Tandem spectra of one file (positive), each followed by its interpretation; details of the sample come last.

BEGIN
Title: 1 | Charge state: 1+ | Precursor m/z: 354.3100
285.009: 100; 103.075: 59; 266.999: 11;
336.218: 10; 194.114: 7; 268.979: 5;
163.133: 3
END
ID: Reads as siloxane background ion. Confidence 0.95. It comes off at 8.7 min.

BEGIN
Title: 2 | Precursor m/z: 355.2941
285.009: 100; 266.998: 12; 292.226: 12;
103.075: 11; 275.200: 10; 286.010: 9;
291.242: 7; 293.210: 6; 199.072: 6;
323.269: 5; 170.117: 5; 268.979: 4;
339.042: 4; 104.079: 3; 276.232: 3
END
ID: Reads as siloxane background ion. Confidence 0.95. It comes off at 7.9 min.

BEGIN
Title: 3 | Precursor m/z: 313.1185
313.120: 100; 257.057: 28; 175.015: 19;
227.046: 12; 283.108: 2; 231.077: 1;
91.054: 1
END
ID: Formula candidates: C15H22O5P+, score 0.62; C20H18NaO2+, score 0.17. The first would be C15H21O5P as [M+H]+. If C15H22O5P+: assigned ions: 283.108 C14H20O4P+, 257.057 C11H14O5P+, 231.077 C10H16O4P+, 227.046 C10H12O4P+, 175.015 C6H8O4P+. Losses from the precursor: C4H8 to 257.057. It comes off at 10.0 min.

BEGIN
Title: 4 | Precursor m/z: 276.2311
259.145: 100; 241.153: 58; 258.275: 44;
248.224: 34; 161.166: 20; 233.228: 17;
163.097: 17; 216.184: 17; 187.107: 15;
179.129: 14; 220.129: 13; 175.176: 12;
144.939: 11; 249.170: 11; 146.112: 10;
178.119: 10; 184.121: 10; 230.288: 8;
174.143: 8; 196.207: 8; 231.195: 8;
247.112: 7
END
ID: Ion formula C18H30NO+; adduct and structure open. This scan alone may not settle the call. Much of the strong signal is not assigned to this ion. It comes off at 9.2 min.

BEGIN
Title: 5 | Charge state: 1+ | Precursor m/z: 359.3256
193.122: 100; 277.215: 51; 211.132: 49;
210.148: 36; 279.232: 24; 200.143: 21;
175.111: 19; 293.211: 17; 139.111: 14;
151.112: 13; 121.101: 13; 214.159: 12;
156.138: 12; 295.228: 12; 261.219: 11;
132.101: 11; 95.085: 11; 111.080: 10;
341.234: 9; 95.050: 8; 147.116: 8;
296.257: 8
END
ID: Small ions: 151.112 C10H15O+, 121.101 C9H13+, 95.085 C7H11+. It comes off at 8.0 min.

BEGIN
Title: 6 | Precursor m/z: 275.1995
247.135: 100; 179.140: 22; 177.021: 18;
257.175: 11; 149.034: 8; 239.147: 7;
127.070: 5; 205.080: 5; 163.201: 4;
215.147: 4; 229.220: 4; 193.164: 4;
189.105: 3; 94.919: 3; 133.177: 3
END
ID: Ion formula C18H27O2+; adduct and structure open. This scan alone may not settle the call. Much of the strong signal is not assigned to this ion. It comes off at 10.2 min.

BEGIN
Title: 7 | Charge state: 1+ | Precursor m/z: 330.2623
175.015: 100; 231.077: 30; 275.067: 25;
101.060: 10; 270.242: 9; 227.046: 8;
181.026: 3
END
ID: Tentative composition C18H36NO4+. This scan alone may not settle the call. Much of the strong signal is not assigned to this ion. It comes off at 9.1 min.

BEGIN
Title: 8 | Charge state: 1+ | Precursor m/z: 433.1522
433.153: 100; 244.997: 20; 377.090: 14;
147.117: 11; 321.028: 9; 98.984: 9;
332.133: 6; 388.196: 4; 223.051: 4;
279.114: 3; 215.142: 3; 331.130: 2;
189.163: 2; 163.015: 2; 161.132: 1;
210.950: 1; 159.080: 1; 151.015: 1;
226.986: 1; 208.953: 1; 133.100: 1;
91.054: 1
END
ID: Formula candidates: C24H27NaO4P+, score 0.13. Losses from the precursor: C4H8 to 377.090. Small ions: 161.132 C12H17+, 147.117 C11H15+. It comes off at 9.1 min.

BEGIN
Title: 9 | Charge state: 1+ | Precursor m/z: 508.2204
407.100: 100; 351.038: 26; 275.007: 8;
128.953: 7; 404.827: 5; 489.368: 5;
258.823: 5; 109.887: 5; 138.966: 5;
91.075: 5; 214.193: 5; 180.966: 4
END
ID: Formula candidates: C22H40NO8P2+, score 0.14. It comes off at 9.4 min.

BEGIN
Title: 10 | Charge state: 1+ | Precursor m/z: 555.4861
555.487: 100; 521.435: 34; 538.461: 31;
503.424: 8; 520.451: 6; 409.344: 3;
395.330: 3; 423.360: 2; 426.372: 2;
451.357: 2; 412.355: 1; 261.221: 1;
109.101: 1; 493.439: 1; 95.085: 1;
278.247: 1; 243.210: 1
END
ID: Tentative composition C36H63N2O2+. This scan alone may not settle the call. It comes off at 10.1 min.

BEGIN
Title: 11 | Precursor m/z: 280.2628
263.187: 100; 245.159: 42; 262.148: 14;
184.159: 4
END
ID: Ion formula C18H34NO+; adduct and structure open. This scan alone may not settle the call. Much of the strong signal is not assigned to this ion. It comes off at 10.0 min.

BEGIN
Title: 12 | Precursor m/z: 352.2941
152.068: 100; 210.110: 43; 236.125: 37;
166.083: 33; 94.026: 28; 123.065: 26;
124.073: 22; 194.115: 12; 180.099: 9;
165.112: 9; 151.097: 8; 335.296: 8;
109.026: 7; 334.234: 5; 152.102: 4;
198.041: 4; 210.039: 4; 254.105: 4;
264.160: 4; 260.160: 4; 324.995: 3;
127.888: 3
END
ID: Small ions: 123.065 C4H11O4+. It comes off at 10.2 min.

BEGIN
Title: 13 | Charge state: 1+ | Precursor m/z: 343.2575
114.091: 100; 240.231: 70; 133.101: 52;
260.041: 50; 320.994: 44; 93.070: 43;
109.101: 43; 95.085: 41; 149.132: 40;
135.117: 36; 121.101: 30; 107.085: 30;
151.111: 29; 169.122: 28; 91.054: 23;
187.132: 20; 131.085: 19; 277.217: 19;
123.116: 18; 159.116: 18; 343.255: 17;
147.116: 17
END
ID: Tentative composition C18H35N2O4+. This spectrum alone may not be enough to confirm it. Confidence 0.74. It comes off at 8.4 min.
Assigned peaks: 343.255 C18H35N2O4+ precursor; 240.231 C15H30NO+; 187.132 C10H19O3+; 169.122 C10H17O2+; 159.116 C12H15+; 151.111 C10H15O+; 149.132 C11H17+; 147.116 C11H15+; 135.117 C10H15+; 133.101 C10H13+; 131.085 C10H11+; 123.116 C9H15+; 121.101 C9H13+; 114.091 C6H12NO+; 109.101 C8H13+; 107.085 C8H11+; 95.085 C7H11+; 93.070 C7H9+; 91.054 C7H7+

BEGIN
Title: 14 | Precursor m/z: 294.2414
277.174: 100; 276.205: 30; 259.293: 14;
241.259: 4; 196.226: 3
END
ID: Ion formula C18H32NO2+; adduct and structure open. This scan alone may not settle the call. Much of the strong signal is not assigned to this ion. It comes off at 10.0 min.

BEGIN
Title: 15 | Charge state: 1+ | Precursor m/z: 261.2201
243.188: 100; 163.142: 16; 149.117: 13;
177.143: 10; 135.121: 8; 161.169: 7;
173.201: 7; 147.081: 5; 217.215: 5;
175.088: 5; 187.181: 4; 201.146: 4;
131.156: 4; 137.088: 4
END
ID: Ion formula C18H29O+; adduct and structure open. This scan alone may not settle the call. Much of the strong signal is not assigned to this ion. It comes off at 8.7 min.

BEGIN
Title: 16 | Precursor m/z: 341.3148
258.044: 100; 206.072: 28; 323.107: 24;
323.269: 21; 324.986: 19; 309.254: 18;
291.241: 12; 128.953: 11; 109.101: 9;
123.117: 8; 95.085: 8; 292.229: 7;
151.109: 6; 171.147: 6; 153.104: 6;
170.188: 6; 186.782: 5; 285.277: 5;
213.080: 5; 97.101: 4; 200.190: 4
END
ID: Small ions: 123.117 C9H15+, 109.101 C8H13+, 95.085 C7H11+. It comes off at 8.7 min.

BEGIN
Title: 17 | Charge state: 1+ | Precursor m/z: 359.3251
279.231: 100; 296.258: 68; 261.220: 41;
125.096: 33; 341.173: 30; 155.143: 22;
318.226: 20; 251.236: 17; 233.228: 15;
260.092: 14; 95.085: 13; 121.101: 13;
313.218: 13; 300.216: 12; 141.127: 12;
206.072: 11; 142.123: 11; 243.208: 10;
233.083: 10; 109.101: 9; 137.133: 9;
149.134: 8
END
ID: Formula candidates: C20H43N2O3+, score 0.13. Small ions: 155.143 C10H19O+, 142.123 C8H16NO+, 141.127 C9H17O+, 137.133 C10H17+, 125.096 C8H13O+, 121.101 C9H13+, 109.101 C8H13+, 95.085 C7H11+. It comes off at 10.2 min.

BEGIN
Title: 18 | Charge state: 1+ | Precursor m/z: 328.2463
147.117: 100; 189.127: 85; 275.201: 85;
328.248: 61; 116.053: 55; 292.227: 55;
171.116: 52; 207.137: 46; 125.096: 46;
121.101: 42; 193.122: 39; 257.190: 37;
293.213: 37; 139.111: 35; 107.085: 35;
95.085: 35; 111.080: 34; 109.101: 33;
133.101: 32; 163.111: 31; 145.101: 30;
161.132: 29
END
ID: Tentative composition C18H34NO4+. Confidence 0.53. It comes off at 8.1 min.
Assigned peaks: 328.248 C18H34NO4+ precursor; 292.227 C18H30NO2+ (loss of 2 H2O); 275.201 C18H27O2+ (loss of 2 H2O + NH3); 257.190 C18H25O+ (loss of H9NO3); 171.116 C13H15+; 163.111 C11H15O+; 161.132 C12H17+; 147.117 C11H15+; 145.101 C11H13+; 139.111 C9H15O+; 133.101 C10H13+; 125.096 C8H13O+; 121.101 C9H13+; 111.080 C7H11O+; 109.101 C8H13+; 107.085 C8H11+; 95.085 C7H11+

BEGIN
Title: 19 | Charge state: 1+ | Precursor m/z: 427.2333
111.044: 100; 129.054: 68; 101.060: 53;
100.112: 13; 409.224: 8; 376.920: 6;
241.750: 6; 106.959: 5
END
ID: Formula candidates: C23H31N4O4+, score 0.14. Small ions: 129.054 C6H9O3+, 111.044 C6H7O2+, 101.060 C5H9O2+, 100.112 C6H14N+. It comes off at 9.9 min.

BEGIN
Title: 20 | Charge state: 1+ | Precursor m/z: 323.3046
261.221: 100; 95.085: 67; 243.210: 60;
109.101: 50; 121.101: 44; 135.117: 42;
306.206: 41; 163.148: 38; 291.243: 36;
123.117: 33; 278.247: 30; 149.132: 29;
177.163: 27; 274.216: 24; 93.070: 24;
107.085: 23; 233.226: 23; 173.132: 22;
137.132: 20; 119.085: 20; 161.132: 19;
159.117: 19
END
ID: Formula candidates: C20H39N2O+, score 0.22. Losses from the precursor: C2H7N to 278.247. Small ions: 163.148 C12H19+, 149.132 C11H17+, 137.132 C10H17+, 135.117 C10H15+, 123.117 C9H15+, 121.101 C9H13+, 119.085 C9H11+, 109.101 C8H13+, 107.085 C8H11+, 95.085 C7H11+, 93.070 C7H9+. It comes off at 9.3 min.

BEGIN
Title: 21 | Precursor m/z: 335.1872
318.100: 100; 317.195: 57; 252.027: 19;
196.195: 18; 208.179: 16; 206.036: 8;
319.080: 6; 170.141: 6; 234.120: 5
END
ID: Ion formula C19H28ClN2O+; adduct and structure open. This scan alone may not settle the call. Much of the strong signal is not assigned to this ion. It comes off at 9.8 min.

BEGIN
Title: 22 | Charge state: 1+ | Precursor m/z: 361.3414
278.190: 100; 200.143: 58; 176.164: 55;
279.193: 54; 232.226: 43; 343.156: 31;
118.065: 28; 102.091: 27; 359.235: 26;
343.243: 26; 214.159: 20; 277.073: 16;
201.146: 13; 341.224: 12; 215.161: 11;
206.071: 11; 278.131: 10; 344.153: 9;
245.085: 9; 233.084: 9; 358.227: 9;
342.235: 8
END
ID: Small ions: 118.065 C8H8N+, 102.091 C5H12NO+. It comes off at 8.6 min.

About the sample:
Organism: Mus musculus
Mass spectrometer: LTQ Orbitrap Velos
Study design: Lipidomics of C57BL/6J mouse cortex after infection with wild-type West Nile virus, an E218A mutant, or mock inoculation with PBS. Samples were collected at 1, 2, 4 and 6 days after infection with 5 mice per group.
Extract: MPLEx chloroform/methanol, lipid phase
Strain: C57BL/6J
Material: brain cortex
Time: 6 days
Method: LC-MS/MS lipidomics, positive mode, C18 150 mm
Treatment: mock (PBS)
Study: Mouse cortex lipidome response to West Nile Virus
